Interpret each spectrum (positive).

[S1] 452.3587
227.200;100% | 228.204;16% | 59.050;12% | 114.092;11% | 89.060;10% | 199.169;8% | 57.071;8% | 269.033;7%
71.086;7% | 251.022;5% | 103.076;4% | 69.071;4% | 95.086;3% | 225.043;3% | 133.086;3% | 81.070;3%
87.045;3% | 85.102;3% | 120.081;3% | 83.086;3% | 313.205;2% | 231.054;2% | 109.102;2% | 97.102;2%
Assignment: Small ions: 114.092 C6H12NO+, 89.060 C4H9O2+, 71.086 C5H11+, 59.050 C3H7O+, 57.071 C4H9+. Retention 1505 s.

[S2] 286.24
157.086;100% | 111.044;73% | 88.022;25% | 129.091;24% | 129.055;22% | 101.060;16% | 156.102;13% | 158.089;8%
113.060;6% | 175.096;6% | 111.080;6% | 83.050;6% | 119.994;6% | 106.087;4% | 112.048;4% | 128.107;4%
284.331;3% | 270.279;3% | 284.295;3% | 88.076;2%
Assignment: Small ions: 113.060 C6H9O2+, 101.060 C5H9O2+, 83.050 C5H7O+. Retention 1505 s.

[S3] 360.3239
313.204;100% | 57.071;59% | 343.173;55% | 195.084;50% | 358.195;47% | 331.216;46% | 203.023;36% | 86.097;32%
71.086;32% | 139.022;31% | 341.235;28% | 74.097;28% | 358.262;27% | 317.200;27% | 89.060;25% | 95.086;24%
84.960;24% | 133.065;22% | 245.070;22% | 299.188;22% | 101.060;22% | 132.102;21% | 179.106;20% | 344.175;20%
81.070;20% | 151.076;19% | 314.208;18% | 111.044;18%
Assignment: Small ions: 132.102 C6H14NO2+, 111.044 C6H7O2+, 101.060 C5H9O2+, 95.086 C7H11+, 89.060 C4H9O2+, 86.097 C5H12N+, 81.070 C6H9+, 74.097 C4H12N+, 71.086 C5H11+, 57.071 C4H9+. Retention 1505 s.

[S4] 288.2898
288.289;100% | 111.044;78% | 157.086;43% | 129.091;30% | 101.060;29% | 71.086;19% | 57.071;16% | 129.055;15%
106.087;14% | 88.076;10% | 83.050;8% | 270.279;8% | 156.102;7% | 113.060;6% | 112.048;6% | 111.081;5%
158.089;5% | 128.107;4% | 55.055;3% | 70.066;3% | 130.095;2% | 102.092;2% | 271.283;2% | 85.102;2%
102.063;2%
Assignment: Small ions: 106.087 C4H12NO2+, 88.076 C4H10NO+, 83.050 C5H7O+, 71.086 C5H11+, 57.071 C4H9+. Retention 1506 s.

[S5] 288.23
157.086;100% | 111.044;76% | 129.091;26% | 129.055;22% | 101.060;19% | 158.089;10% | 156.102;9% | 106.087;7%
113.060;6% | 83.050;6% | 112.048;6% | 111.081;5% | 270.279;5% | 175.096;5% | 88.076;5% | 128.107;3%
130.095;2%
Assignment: Small ions: 129.055 C6H9O3+, 113.060 C6H9O2+, 111.081 C7H11O+, 106.087 C4H12NO2+, 101.060 C5H9O2+, 83.050 C5H7O+. Retention 1506 s.

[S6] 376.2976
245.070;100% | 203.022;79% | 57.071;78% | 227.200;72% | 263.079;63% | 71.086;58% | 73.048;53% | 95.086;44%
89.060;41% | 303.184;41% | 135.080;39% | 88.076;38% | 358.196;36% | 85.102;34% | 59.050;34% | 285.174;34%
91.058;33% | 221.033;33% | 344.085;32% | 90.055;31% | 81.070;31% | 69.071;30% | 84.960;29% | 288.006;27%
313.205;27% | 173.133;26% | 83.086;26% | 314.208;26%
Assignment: Small ions: 173.133 C13H17+, 95.086 C7H11+, 90.055 C3H8NO2+, 89.060 C4H9O2+, 88.076 C4H10NO+, 85.102 C6H13+, 83.086 C6H11+, 81.070 C6H9+, 71.086 C5H11+, 69.071 C5H9+, 59.050 C3H7O+. Retention 1507 s.

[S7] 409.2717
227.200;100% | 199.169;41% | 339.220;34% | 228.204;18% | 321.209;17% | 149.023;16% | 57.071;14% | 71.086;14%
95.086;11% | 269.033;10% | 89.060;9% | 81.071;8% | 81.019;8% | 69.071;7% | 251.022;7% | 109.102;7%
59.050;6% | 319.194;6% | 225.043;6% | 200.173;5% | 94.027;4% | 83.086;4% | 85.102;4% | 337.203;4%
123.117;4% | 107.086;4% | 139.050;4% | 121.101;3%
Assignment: Small ions: 109.102 C8H13+, 95.086 C7H11+, 89.060 C4H9O2+, 81.071 C6H9+, 71.086 C5H11+, 69.071 C5H9+, 59.050 C3H7O+, 57.071 C4H9+. Retention 1507 s.

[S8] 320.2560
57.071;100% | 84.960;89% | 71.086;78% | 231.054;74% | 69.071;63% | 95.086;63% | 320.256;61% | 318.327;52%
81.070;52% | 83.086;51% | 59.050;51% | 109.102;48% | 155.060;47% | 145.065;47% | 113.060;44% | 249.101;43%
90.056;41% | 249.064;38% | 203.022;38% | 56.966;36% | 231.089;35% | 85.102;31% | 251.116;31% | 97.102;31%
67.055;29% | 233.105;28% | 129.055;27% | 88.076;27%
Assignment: Small ions: 113.060 C6H9O2+, 109.102 C8H13+, 97.102 C7H13+, 95.086 C7H11+, 90.056 C3H8NO2+, 88.076 C4H10NO+, 85.102 C6H13+, 83.086 C6H11+, 81.070 C6H9+, 71.086 C5H11+, 69.071 C5H9+, 67.055 C5H7+, 59.050 C3H7O+, 57.071 C4H9+. Retention 1507 s.

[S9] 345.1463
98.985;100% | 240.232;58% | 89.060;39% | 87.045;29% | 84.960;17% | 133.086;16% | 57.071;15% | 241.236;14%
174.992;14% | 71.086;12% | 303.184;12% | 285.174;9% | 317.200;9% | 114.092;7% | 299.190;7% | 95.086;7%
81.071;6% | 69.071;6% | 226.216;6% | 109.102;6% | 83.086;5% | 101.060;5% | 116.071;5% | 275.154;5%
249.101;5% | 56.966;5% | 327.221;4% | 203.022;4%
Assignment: Small ions: 133.086 C6H13O3+, 116.071 C5H10NO2+, 114.092 C6H12NO+, 109.102 C8H13+, 101.060 C5H9O2+, 95.086 C7H11+, 89.060 C4H9O2+, 87.045 C4H7O2+, 83.086 C6H11+, 81.071 C6H9+, 71.086 C5H11+, 69.071 C5H9+, 57.071 C4H9+. Retention 1508 s.

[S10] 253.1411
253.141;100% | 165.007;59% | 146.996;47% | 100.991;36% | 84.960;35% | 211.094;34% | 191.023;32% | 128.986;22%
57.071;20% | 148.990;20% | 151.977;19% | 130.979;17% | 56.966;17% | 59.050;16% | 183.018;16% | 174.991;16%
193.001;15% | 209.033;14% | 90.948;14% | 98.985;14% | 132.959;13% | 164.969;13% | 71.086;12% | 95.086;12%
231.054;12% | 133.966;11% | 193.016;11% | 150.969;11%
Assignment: Small ions: 95.086 C7H11+, 71.086 C5H11+, 59.050 C3H7O+, 57.071 C4H9+. Retention 1508 s.

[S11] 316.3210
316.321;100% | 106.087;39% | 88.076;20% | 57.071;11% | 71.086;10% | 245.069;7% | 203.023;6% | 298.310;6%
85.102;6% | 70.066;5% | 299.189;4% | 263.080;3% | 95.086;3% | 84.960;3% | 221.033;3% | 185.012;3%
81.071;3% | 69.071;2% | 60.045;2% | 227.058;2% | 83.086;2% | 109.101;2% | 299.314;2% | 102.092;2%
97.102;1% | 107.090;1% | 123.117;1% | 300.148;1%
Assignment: Small ions: 106.087 C4H12NO2+, 95.086 C7H11+, 88.076 C4H10NO+, 85.102 C6H13+, 81.071 C6H9+, 71.086 C5H11+, 70.066 C4H8N+, 69.071 C5H9+, 60.045 C2H6NO+, 57.071 C4H9+. Retention 1508 s.

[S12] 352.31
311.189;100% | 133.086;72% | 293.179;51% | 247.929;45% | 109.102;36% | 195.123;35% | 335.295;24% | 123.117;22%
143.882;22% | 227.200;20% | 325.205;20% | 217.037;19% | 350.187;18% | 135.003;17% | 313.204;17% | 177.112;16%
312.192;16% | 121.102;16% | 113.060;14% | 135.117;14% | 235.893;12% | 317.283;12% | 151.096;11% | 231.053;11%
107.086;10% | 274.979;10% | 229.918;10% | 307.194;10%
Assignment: Small ions: 135.117 C10H15+, 133.086 C6H13O3+, 123.117 C9H15+, 121.102 C9H13+, 113.060 C6H9O2+, 109.102 C8H13+, 107.086 C8H11+. Retention 1508 s.

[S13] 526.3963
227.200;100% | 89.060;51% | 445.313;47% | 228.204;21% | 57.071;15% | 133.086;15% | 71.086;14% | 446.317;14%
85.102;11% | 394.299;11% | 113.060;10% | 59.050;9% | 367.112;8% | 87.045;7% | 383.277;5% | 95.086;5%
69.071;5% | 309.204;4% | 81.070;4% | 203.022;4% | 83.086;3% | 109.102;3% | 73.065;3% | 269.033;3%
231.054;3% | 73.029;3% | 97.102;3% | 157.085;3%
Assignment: Small ions: 113.060 C6H9O2+, 89.060 C4H9O2+, 87.045 C4H7O2+, 85.102 C6H13+, 71.086 C5H11+, 59.050 C3H7O+, 57.071 C4H9+. Retention 1508 s.

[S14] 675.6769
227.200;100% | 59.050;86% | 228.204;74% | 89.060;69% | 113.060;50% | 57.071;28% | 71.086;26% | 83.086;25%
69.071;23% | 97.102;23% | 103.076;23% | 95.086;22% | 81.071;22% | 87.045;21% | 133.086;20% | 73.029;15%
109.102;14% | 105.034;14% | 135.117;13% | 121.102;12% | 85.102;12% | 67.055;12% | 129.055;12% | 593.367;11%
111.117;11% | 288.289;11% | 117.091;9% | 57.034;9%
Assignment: Small ions: 135.117 C10H15+, 133.086 C6H13O3+, 129.055 C6H9O3+, 121.102 C9H13+, 117.091 C6H13O2+, 113.060 C6H9O2+, 111.117 C8H15+, 109.102 C8H13+, 103.076 C5H11O2+, 97.102 C7H13+, 95.086 C7H11+, 89.060 C4H9O2+, 87.045 C4H7O2+, 85.102 C6H13+, 83.086 C6H11+, 81.071 C6H9+, 73.029 C3H5O2+, 71.086 C5H11+, 69.071 C5H9+, 67.055 C5H7+, 59.050 C3H7O+, 57.034 C3H5O+. Retention 1509 s.

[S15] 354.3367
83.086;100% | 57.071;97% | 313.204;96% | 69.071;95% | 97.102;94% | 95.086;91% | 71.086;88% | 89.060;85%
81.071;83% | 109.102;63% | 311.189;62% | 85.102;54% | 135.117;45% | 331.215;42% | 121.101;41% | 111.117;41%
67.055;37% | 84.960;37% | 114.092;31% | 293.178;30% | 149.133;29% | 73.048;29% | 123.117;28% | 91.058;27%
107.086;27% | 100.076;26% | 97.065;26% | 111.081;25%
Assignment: Small ions: 149.133 C11H17+, 135.117 C10H15+, 123.117 C9H15+, 121.101 C9H13+, 114.092 C6H12NO+, 111.117 C8H15+, 111.081 C7H11O+, 109.102 C8H13+, 107.086 C8H11+, 100.076 C5H10NO+, 97.102 C7H13+, 97.065 C6H9O+, 95.086 C7H11+, 89.060 C4H9O2+, 85.102 C6H13+, 83.086 C6H11+, 81.071 C6H9+, 71.086 C5H11+, 69.071 C5H9+, 67.055 C5H7+. Retention 1509 s.

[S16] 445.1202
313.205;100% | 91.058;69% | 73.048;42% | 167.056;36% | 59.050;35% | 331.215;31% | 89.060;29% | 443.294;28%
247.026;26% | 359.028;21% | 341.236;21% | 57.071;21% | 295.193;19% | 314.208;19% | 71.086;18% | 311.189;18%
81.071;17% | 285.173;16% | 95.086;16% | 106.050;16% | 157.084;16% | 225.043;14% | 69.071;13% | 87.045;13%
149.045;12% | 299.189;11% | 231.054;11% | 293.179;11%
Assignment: Reads as siloxane background ion. A better scan would help confirm this. (p = 0.93). Retention 1509 s.

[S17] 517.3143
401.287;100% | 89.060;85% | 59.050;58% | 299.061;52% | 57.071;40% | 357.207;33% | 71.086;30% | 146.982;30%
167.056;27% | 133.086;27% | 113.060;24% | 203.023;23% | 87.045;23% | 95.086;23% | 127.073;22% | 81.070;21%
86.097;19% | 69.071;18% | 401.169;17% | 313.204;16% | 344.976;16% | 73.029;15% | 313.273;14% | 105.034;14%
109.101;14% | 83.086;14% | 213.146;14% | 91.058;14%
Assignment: Small ions: 133.086 C6H13O3+, 113.060 C6H9O2+, 109.101 C8H13+, 95.086 C7H11+, 89.060 C4H9O2+, 87.045 C4H7O2+, 86.097 C5H12N+, 83.086 C6H11+, 81.070 C6H9+, 73.029 C3H5O2+, 71.086 C5H11+, 69.071 C5H9+, 59.050 C3H7O+, 57.071 C4H9+. Retention 1509 s.

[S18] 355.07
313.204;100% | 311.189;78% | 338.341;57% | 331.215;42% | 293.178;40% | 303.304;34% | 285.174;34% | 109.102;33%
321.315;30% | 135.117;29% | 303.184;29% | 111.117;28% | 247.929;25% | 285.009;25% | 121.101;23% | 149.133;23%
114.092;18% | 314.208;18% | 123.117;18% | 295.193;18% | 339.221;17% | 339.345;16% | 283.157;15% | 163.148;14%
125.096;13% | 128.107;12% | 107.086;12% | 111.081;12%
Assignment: Small ions: 149.133 C11H17+, 135.117 C10H15+, 125.096 C8H13O+, 123.117 C9H15+, 121.101 C9H13+, 114.092 C6H12NO+, 111.117 C8H15+, 111.081 C7H11O+, 109.102 C8H13+, 107.086 C8H11+. Retention 1509 s.

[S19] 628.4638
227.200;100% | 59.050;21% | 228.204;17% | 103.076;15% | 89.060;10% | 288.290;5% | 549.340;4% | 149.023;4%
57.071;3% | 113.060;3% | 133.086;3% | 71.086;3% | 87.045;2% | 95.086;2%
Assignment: Small ions: 103.076 C5H11O2+, 89.060 C4H9O2+, 59.050 C3H7O+. Retention 1510 s.

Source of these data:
Species: Theonella swinhoei
MS platform: Q Exactive
Preparation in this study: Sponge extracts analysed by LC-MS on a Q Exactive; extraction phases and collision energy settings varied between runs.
Dataset: Theonella swinhoei (white chemotype)
MassIVE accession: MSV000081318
